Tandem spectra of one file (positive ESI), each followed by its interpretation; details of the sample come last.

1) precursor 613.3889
Vs above 50% of base peak: 221.081 [C12H13O4+], 545.327 [C35H45O5+]
S 20-50%: 105.070 [C8H9+], 155.034 [C7H7O4+], 287.092 [C16H15O5+], 341.139 [C20H21O5+], 425.269 [C27H37O4+], 489.264 [C31H37O5+]
M 5-20%: 69.071 [C5H9+], 91.055 [C7H7+], 95.086 [C7H11+], 107.086 [C8H11+], 121.102 [C9H13+], 147.117 [C11H15+], 179.034 [C9H7O4+], 179.070 [C10H11O3+], 203.180 [C15H23+], 269.081, 339.123 [C20H19O5+], 353.139 [C21H21O5+], 409.201 [C25H29O5+], 421.202 [C26H29O5+], 557.327 [C36H45O5+]
W below 5%: 109.102 [C8H13+], 123.118 [C9H15+], 133.065 [C9H9O+], 133.102 [C10H13+], 203.071 [C12H11O3+]
Best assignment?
Tentative composition C40H53O5+. Eluted at 438 s.

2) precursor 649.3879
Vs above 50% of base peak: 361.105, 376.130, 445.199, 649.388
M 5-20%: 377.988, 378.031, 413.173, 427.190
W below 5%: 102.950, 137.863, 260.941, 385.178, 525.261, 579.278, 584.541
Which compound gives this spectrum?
Candidate ion formulas, none certain: C36H58O8P+ 0.19. Eluted at 448 s.

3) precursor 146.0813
Vs above 50% of base peak: 146.081 [precursor]
M 5-20%: 57.034 [C3H5O+], 100.076 [C5H10NO+], 116.071 [C5H10NO2+], 121.967, 122.970
W below 5%: 56.050 [C3H6N+], 62.930, 68.050 [C4H6N+], 69.034 [C4H5O+], 70.066 [C4H8N+], 72.045 [C3H6NO+], 82.066 [C5H8N+], 84.045 [C4H6NO+], 86.061 [C4H8NO+], 87.045 [C4H7O2+], 98.061 [C5H8NO+], 101.080, 118.087 [C5H12NO2+], 128.070 [C6H10NO2+]
Annotation?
Ion C6H12NO3+, likely [M+H]+ of C6H11NO3; structure open. Eluted at 434 s.

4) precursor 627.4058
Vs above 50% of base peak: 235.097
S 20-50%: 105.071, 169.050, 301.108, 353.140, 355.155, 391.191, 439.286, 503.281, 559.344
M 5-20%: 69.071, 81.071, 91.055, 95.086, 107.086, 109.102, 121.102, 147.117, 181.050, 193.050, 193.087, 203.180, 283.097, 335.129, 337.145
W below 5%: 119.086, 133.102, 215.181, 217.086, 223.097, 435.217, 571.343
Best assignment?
Mass differences fit C5H8 to 559.344. Fragments with one fitting formula: 147.117 C11H15+, 121.102 C9H13+, 109.102 C8H13+, 107.086 C8H11+, 105.071 C8H9+, 95.086 C7H11+, 91.055 C7H7+. Possible markers: 91.055 (benzyl or tropylium). Candidate ion formulas, none certain: C41H55O5+ 0.28. Eluted at 448 s.

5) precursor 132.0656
Vs above 50% of base peak: 132.066 [precursor]
S 20-50%: 57.034 [C3H5O+]
M 5-20%: 56.051 [C3H6N+], 58.030 [C2H4NO+], 84.045 [C4H6NO+], 114.055 [C5H8NO2+]
W below 5%: 58.066 [C3H8N+], 62.930, 68.050 [C4H6N+], 69.035 [C4H5O+], 74.061 [C3H8NO+], 86.061 [C4H8NO+], 88.005, 89.003, 96.045 [C5H6NO+], 104.071 [C4H10NO2+], 105.055 [C4H9O3+]
What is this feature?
Ion C5H10NO3+, likely [M+H]+ of C5H9NO3; structure open. Eluted at 437 s.
Candidates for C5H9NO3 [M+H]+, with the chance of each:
- [2-(hydroxymethyl)-4,5-dihydro-1,3-oxazol-4-yl]methanol, OCC1=NC(CO)CO1 0.09
- [4-(hydroxymethyl)-5H-1,3-oxazol-4-yl]methanol, OCC1(CO)COC=N1 0.08
- other 0.83

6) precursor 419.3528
Vs above 50% of base peak: 153.055 [C8H9O3+], 419.353 [precursor]
S 20-50%: 149.024
M 5-20%: 57.071 [C4H9+], 71.086 [C5H11+], 85.102 [C6H13+]
What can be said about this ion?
Ion C27H47O3+, likely [M+H]+ of C27H46O3; structure open. Eluted at 442 s.
Candidates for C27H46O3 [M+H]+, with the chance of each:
- CCCCCCCCCCCCCCCCCCCCC1=CC(=O)C=C(OC)C1=O (in silico) 0.08
- COc1c(O)cc(O)cc1CCC(C)CCCC(C)CCCC(C)CCC=C(C)C 0.04
- other 0.88

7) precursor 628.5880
Vs above 50% of base peak: 60.045 [C2H6NO+], 282.280 [C18H36NO+], 610.579 [C38H76NO4+], 628.589 [precursor]
S 20-50%: 89.061, 133.086, 235.098, 264.269 [C18H34N+], 300.290, 355.157, 415.256
M 5-20%: 86.061 [C4H8NO+], 95.086 [C7H11+], 105.071 [C8H9+], 107.086 [C8H11+], 177.113, 236.101, 252.270 [C17H34N+], 356.158, 378.036, 592.568 [C38H74NO3+]
W below 5%: 55.055 [C4H7+], 63.004, 240.268
What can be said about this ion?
A weak lead: Cer 38:0;O4, C38H77NO5, [M+H]+. Eluted at 439 s.

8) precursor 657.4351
Vs above 50% of base peak: 105.070 [C8H9+], 383.186 [C23H27O5+], 401.196 [C23H29O6+]
S 20-50%: 57.071 [C4H9+], 91.055 [C7H7+], 95.086 [C7H11+], 131.049 [C9H7O+], 233.118 [C14H17O3+], 251.127, 355.190 [C22H27O4+], 365.176, 639.423
M 5-20%: 67.055 [C5H7+], 71.050 [C4H7O+], 71.086 [C5H11+], 81.071 [C6H9+], 85.102 [C6H13+], 93.070 [C7H9+], 107.086 [C8H11+], 109.102 [C8H13+], 133.065 [C9H9O+], 139.075 [C8H11O2+], 191.070 [C11H11O3+], 205.123 [C13H17O2+], 211.113 [C15H15O+], 215.107 [C14H15O2+], 219.102 [C13H15O3+], 223.133 [C13H19O3+], 243.064, 267.139 [C18H19O2+], 310.074, 319.170 [C22H23O2+], 337.180 [C22H25O3+], 419.208 [C23H31O7+], 536.317, 621.417 [C39H57O6+]
Which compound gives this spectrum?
Tentative composition C39H61O8+. Eluted at 435 s.

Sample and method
Organism: Secamone ligustrifolia
MS platform: Q Exactive
Study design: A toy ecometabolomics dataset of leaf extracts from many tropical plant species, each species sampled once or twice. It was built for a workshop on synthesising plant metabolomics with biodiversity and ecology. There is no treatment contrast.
Sample: method: Q Exactive, reverse phase C18, ESI positive; material: leaves; extract: ethyl acetate (100%)
Study: sdiv ecometabolomics toydataset
